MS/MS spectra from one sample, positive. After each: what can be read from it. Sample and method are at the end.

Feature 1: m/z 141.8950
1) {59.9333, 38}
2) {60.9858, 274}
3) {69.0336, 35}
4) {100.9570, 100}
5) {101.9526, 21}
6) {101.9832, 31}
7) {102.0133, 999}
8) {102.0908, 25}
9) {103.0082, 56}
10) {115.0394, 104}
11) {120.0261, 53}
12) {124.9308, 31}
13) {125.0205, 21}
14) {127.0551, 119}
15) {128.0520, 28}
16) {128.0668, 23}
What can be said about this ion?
Unknown. Eluted at 1.2 min.

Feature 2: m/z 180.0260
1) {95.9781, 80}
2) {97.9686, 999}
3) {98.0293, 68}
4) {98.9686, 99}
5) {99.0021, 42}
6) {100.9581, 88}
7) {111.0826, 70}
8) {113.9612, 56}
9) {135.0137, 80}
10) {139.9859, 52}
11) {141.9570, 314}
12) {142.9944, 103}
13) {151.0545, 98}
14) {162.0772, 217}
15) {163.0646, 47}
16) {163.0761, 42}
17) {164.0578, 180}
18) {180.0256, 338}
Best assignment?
Reads as inorganic or metal-containing ion. Eluted at 1.3 min.

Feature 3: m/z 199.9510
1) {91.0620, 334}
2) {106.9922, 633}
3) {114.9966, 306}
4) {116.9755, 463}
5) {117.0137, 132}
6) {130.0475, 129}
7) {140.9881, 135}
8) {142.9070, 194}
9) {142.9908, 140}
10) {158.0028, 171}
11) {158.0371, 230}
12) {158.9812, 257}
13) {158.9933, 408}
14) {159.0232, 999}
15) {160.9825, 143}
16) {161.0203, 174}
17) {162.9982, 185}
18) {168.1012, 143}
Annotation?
Unassigned. Eluted at 1.2 min.

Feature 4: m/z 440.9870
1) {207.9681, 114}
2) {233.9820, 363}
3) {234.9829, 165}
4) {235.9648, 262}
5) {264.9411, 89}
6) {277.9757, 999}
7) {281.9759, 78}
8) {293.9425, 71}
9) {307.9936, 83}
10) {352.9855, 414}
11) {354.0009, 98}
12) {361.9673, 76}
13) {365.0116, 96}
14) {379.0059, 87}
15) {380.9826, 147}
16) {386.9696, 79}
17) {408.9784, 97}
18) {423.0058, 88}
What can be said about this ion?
Reads as inorganic or metal-containing ion. Eluted at 1.0 min.

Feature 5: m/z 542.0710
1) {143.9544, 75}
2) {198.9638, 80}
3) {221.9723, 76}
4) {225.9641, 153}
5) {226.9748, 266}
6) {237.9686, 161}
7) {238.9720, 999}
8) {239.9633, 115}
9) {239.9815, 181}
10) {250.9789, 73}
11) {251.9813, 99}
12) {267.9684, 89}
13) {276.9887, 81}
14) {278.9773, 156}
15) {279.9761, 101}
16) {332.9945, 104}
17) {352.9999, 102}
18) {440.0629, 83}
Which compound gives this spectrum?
Reads as inorganic or metal-containing ion. Eluted at 0.6 min.

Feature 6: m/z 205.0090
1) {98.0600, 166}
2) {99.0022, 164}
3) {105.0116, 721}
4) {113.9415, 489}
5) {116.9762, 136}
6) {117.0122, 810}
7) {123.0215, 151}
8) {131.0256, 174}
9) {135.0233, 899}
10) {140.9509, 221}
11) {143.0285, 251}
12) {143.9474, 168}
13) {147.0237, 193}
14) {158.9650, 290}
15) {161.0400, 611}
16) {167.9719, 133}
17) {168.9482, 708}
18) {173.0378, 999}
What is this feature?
No annotation. Eluted at 0.5 min.

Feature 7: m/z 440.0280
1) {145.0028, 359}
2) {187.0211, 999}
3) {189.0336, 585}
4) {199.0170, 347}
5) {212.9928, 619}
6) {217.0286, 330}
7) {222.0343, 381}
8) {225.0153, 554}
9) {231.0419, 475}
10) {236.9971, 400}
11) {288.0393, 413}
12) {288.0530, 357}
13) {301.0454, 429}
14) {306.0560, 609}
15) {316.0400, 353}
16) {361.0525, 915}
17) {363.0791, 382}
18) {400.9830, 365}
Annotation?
Unknown. Eluted at 0.7 min.

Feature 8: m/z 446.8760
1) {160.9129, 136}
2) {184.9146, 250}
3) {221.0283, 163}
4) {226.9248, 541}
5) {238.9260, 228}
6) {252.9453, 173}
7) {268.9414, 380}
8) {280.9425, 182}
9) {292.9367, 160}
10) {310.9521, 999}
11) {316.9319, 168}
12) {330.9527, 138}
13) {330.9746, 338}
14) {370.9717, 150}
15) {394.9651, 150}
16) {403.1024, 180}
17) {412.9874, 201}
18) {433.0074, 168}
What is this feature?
Reads as inorganic or metal-containing ion. Eluted at 0.5 min.

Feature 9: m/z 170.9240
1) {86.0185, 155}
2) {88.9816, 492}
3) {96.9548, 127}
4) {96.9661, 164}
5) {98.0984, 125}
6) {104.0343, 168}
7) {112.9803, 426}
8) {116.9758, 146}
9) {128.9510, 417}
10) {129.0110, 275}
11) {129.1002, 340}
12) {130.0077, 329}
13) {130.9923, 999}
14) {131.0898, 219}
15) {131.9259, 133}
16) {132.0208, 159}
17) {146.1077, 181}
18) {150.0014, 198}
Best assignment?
No confident match or formula. Eluted at 0.7 min.

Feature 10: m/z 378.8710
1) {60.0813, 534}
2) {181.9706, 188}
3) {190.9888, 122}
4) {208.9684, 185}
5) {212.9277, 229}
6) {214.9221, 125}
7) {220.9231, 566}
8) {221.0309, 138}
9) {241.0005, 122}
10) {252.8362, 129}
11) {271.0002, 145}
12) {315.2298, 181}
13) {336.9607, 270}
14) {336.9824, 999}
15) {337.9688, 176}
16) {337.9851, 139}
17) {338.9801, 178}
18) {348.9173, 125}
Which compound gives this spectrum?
Reads as inorganic or metal-containing ion. Eluted at 0.5 min.

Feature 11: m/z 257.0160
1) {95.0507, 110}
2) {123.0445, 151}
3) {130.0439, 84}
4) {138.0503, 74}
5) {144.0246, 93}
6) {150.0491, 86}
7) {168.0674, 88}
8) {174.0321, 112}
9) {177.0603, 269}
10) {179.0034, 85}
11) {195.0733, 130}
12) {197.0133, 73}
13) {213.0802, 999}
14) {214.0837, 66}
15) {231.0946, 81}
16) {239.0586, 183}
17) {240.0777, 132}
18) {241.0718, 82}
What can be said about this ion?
Unassigned. Eluted at 1.0 min.

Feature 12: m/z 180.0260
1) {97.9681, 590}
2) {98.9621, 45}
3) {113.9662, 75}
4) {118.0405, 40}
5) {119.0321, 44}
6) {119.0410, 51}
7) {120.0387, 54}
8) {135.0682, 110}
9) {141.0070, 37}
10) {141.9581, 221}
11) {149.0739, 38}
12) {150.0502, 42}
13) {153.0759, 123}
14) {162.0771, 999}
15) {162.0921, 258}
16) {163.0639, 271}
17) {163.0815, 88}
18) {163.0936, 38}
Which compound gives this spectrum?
Reads as inorganic or metal-containing ion. A better scan would help confirm this. Eluted at 0.6 min.

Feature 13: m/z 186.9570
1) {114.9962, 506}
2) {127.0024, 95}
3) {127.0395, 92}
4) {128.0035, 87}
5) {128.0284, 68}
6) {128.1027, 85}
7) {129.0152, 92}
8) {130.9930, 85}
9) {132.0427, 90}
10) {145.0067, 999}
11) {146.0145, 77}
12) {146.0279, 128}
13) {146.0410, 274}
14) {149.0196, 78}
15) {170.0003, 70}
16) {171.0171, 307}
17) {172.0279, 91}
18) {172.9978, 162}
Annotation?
Unknown. Eluted at 1.3 min.

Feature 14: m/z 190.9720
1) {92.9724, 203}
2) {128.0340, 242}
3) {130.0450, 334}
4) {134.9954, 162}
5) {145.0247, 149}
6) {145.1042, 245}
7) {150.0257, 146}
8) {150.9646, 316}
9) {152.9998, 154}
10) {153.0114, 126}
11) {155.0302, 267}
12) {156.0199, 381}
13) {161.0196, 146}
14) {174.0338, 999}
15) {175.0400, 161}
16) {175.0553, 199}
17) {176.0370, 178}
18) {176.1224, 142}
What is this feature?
Unknown. Eluted at 1.4 min.

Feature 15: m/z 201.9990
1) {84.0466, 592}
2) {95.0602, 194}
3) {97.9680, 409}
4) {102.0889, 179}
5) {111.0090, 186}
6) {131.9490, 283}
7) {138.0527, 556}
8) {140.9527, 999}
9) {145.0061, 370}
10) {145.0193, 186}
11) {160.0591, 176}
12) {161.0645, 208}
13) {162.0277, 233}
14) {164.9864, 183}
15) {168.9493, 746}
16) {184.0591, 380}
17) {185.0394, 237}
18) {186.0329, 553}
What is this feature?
Not annotated. Eluted at 0.5 min.

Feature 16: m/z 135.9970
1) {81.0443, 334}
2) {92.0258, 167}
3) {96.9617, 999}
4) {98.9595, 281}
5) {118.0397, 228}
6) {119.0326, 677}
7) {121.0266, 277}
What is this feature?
No confident match or formula. Eluted at 1.3 min.

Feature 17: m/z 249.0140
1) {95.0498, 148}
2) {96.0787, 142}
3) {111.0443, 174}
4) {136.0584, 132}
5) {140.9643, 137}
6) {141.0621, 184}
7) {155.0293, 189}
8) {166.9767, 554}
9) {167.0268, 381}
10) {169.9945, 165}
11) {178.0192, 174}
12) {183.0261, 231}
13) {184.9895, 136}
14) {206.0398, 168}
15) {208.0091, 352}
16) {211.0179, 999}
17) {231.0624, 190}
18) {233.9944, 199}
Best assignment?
Unassigned. Eluted at 1.0 min.

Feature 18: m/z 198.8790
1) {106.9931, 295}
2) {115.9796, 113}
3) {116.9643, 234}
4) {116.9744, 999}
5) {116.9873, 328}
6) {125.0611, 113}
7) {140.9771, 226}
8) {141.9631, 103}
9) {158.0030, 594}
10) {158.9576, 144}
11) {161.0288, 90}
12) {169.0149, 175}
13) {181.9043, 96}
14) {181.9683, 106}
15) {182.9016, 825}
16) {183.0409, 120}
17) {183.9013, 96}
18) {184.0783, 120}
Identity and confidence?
No annotation. Eluted at 0.4 min.

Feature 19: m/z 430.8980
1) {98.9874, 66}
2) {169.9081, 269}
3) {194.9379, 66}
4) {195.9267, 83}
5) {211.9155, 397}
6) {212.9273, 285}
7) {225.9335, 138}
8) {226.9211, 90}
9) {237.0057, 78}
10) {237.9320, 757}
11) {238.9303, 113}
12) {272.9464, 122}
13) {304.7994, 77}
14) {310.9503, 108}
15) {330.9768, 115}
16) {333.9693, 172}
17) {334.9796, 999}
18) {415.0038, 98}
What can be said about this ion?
Reads as inorganic or metal-containing ion. Eluted at 0.5 min.

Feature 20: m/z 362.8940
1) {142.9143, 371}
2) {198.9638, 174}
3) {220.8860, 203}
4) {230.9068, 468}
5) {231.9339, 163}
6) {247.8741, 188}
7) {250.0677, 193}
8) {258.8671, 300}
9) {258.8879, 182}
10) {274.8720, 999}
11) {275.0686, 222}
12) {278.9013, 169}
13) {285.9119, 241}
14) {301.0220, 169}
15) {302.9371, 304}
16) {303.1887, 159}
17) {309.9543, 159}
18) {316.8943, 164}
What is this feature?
Reads as inorganic or metal-containing ion. Eluted at 0.5 min.

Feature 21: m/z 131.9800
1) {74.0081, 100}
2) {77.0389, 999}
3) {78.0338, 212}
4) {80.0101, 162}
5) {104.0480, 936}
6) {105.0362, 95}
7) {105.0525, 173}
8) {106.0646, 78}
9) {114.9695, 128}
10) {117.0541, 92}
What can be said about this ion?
Unassigned. Eluted at 1.5 min.

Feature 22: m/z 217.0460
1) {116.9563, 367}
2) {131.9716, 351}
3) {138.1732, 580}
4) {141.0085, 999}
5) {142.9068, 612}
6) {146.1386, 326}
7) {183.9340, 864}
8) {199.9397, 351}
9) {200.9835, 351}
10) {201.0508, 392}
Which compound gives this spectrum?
Tentative composition C6H6N6NaO2+. A better scan would help confirm this. Eluted at 0.3 min.

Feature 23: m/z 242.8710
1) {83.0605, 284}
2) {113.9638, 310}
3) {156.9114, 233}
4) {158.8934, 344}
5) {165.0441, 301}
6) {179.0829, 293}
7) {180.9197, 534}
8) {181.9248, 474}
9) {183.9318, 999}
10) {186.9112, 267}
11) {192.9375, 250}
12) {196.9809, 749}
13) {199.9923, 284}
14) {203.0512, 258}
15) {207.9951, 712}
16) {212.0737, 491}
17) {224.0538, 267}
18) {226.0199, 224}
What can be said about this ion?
Unassigned. Eluted at 0.5 min.

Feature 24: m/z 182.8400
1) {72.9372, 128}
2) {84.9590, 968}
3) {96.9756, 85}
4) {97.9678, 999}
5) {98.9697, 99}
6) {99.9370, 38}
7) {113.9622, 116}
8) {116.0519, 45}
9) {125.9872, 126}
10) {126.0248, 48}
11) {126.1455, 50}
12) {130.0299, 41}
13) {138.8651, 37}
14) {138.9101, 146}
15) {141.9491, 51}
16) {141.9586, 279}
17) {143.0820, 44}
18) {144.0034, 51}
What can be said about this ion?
Reads as inorganic or metal-containing ion. Eluted at 0.4 min.

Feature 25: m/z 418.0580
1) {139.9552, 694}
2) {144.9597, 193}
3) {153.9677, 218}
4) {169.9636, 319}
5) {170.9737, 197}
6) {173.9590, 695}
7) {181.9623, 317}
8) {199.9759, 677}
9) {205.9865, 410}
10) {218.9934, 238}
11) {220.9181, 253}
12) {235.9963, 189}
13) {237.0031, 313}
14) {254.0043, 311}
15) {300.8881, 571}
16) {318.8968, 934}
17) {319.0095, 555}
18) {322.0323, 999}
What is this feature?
Reads as inorganic or metal-containing ion. Eluted at 0.5 min.

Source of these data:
Source: Lecanicillium psalliotae
MS platform: Xevo TQ MS
Strain: H35
Medium: brown rice
Project: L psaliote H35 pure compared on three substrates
